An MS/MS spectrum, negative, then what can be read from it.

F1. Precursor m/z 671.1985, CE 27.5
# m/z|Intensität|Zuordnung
59.014|8|C2H3O2-
71.014|8|C3H3O2-
85.030|14|C4H5O2-
113.025|23|C5H5O3-
175.025|10|C6H7O6-
255.030|16|
256.038|18|C14H8O5-•
283.025|26|
284.033|100|C15H8O6-•
285.039|14|
297.040|7|
495.166|31|C27H27O9-
551.192|8|
671.203|12|precursor
ID: Ion formula probably C33H35O15-. Estimated probability 0.88.

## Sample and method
Organism listed for the study: Broussonetia papyrifera
Mass spectrometer: Q Exactive
Project: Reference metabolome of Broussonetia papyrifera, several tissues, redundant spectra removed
